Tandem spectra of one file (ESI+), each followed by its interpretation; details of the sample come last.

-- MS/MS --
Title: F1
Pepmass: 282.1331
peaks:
m/z = 115.0627 rel = 147
m/z = 150.0761 rel = 111 id = C5H12NO4+ loss of C9H8O
m/z = 151.0625 rel = 999 id = C8H9NO2+•
m/z = 152.0669 rel = 144
m/z = 166.0842 rel = 190
m/z = 200.1089 rel = 173 id = C13H14NO+ loss of CH6O4
m/z = 218.1210 rel = 136
m/z = 219.1208 rel = 144
m/z = 246.1191 rel = 176
m/z = 264.1259 rel = 584 id = C14H18NO4+ loss of H2O
Composition C14H20NO5+; not identified further. A better scan would help confirm this. RT = 89 s

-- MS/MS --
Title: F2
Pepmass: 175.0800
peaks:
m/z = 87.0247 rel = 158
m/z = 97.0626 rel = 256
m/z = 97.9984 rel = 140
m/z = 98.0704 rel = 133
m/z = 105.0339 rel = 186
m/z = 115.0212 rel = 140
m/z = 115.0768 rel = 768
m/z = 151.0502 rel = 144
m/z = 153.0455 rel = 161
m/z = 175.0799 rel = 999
Ion formula probably C8H15O2S+. Another ion of the same compound would help confirm this. RT = 115 s

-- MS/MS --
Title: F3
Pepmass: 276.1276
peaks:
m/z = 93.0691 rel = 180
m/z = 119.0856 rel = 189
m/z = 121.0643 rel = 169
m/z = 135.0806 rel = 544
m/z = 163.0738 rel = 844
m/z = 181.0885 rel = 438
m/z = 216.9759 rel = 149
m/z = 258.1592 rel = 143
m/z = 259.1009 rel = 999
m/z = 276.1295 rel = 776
Ion formula probably C12H22NO4S+. The call may need more than this one scan. RT = 127 s

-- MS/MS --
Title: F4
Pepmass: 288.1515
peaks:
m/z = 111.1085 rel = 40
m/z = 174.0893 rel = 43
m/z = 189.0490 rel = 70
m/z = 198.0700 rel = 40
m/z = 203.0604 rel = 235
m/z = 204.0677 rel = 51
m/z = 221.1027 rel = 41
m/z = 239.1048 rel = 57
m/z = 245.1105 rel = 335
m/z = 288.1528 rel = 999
Ion formula probably C16H19FN3O+. May be an in-source fragment. RT = 135 s

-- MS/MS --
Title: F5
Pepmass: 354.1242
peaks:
m/z = 130.0609 rel = 277 id = C4H8N3O2+
m/z = 139.0753 rel = 145 id = C8H11O2+
m/z = 140.0699 rel = 148 id = C5H11NNaO2+
m/z = 165.9778 rel = 119
m/z = 192.9479 rel = 122
m/z = 240.9469 rel = 125
m/z = 303.1155 rel = 135 id = C16H16FN2O3+ loss of CH2NNa
m/z = 319.0518 rel = 132
m/z = 330.0492 rel = 122
m/z = 354.1268 rel = 999 id = C17H18FN3NaO3+ (precursor)
C17H18FN3NaO3+; most likely C17H18FN3O3 as [M+Na]+. No structure assigned. Another ion of the same compound would help confirm this. RT = 136 s

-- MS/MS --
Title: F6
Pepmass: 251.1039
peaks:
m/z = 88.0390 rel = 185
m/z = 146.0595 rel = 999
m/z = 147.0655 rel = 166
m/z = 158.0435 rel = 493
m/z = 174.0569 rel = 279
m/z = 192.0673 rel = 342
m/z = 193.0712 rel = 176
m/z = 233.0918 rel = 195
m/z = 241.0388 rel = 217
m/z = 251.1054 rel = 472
C12H15N2O4+; most likely C12H14N2O4 as [M+H]+. No structure assigned. RT = 136 s

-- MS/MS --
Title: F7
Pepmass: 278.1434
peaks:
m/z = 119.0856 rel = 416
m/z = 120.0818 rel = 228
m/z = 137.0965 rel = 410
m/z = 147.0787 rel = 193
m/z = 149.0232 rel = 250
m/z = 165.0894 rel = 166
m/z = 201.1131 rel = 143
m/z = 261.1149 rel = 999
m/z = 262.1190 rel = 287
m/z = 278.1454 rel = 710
Low-mass fragments fit 120.0818 C8H10N+, 119.0856 C9H11+. RT = 140 s

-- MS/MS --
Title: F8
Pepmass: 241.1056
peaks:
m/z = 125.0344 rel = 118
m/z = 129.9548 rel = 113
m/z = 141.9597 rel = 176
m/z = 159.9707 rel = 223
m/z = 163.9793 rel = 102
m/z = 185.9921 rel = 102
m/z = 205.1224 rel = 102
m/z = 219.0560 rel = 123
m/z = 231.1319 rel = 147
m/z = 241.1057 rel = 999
Ion formula probably C10H18NaO5+. Another ion of the same compound would help confirm this. Much of the strong signal is not assigned to this ion. RT = 145 s

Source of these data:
Species: Homo sapiens
MS platform: maXis 4G
Preparation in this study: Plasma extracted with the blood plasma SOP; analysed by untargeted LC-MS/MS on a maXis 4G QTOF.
Run details: clinical group: liver cirrhosis; material: blood plasma
Study: Nobel twin study blood plasma
Repository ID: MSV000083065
